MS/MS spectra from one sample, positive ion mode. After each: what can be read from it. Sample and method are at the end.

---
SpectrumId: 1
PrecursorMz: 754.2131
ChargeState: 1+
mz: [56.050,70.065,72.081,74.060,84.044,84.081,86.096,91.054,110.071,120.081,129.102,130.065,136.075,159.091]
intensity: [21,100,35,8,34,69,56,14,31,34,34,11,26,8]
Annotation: Candidate ion formulas, none certain: C28H40N3O21+ (100% of fragment height). By mass alone: 159.091 C10H11N2+, 136.075 C8H10NO+, 130.065 C9H8N+, 129.102 C6H13N2O+, 120.081 C8H10N+, 110.071 C5H8N3+, 91.054 C7H7+, 86.096 C5H12N+, 84.081 C5H10N+, 84.044 C4H6NO+, 74.060 C3H8NO+, 72.081 C4H10N+, 70.065 C4H8N+, 56.050 C3H6N+. Observed at 2.6 min.

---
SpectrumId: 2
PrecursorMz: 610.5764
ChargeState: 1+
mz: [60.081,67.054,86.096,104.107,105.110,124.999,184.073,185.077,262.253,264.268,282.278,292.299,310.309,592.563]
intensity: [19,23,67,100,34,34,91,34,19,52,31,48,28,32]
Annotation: By mass alone: 104.107 C5H14NO+, 86.096 C5H12N+, 67.054 C5H7+, 60.081 C3H10N+. Observed at 4.5 min.

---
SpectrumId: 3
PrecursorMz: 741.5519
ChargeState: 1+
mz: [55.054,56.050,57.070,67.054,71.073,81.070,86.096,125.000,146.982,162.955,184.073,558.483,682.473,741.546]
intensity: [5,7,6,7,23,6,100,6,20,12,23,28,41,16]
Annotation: Ion C39H79N2NaO7P+, likely [M+Na]+ of C39H79N2O7P; structure open. Class: Sphingolipids. Observed at 5.6 min.
Peak formulas, by exact mass: 741.546: C39H79N2NaO7P+ (precursor); 558.483: C34H65NNaO3+; 146.982: C2H5NaO4P+; 86.096: C5H12N+; 81.070: C6H9+; 67.054: C5H7+; 57.070: C4H9+; 56.050: C3H6N+; 55.054: C4H7+

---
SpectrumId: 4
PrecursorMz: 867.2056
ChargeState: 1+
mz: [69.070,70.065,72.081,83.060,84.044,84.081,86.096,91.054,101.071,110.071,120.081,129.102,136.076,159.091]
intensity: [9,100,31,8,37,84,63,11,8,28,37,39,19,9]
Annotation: By mass alone: 159.091 C10H11N2+, 136.076 C8H10NO+, 129.102 C6H13N2O+, 120.081 C8H10N+, 110.071 C5H8N3+, 101.071 C4H9N2O+, 91.054 C7H7+, 86.096 C5H12N+, 84.081 C5H10N+, 84.044 C4H6NO+, 83.060 C4H7N2+, 72.081 C4H10N+, 70.065 C4H8N+, 69.070 C5H9+. Observed at 5.8 min.

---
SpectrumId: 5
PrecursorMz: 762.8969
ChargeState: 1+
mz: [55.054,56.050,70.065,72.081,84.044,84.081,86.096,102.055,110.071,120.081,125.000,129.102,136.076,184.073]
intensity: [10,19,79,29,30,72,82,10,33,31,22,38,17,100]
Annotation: By mass alone: 136.076 C8H10NO+, 129.102 C6H13N2O+, 120.081 C8H10N+, 110.071 C5H8N3+, 102.055 C4H8NO2+, 86.096 C5H12N+, 84.081 C5H10N+, 84.044 C4H6NO+, 72.081 C4H10N+, 70.065 C4H8N+, 56.050 C3H6N+, 55.054 C4H7+. Observed at 5.9 min.

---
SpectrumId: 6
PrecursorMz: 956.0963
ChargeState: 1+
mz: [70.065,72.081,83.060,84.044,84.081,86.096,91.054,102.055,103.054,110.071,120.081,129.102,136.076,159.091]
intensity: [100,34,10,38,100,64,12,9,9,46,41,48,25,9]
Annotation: By mass alone: 159.091 C10H11N2+, 136.076 C8H10NO+, 129.102 C6H13N2O+, 120.081 C8H10N+, 110.071 C5H8N3+, 103.054 C8H7+, 102.055 C4H8NO2+, 91.054 C7H7+, 86.096 C5H12N+, 84.081 C5H10N+, 84.044 C4H6NO+, 83.060 C4H7N2+, 72.081 C4H10N+, 70.065 C4H8N+. Observed at 5.9 min.

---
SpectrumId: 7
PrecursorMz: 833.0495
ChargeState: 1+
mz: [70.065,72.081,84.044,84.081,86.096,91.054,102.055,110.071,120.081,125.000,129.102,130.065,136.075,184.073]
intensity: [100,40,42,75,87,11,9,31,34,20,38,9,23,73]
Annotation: By mass alone: 136.075 C8H10NO+, 130.065 C9H8N+, 129.102 C6H13N2O+, 120.081 C8H10N+, 110.071 C5H8N3+, 102.055 C4H8NO2+, 91.054 C7H7+, 86.096 C5H12N+, 84.081 C5H10N+, 84.044 C4H6NO+, 72.081 C4H10N+, 70.065 C4H8N+. Observed at 5.9 min.

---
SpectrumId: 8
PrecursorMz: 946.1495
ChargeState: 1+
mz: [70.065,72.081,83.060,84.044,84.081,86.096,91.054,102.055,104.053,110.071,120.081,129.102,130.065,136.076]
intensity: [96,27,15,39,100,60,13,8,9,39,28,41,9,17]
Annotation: By mass alone: 136.076 C8H10NO+, 130.065 C9H8N+, 129.102 C6H13N2O+, 120.081 C8H10N+, 110.071 C5H8N3+, 102.055 C4H8NO2+, 91.054 C7H7+, 86.096 C5H12N+, 84.081 C5H10N+, 84.044 C4H6NO+, 83.060 C4H7N2+, 72.081 C4H10N+, 70.065 C4H8N+. Observed at 6.0 min.

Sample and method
Organism or sample type: Mus musculus
Mass spectrometer: Q Exactive
Method: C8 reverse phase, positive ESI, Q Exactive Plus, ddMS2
Health: Chagas disease (infected)
Material: stomach tissue
Stomach position: middle
Time: 12 days
Dataset: Mice GIMap Stomach Positive
Repository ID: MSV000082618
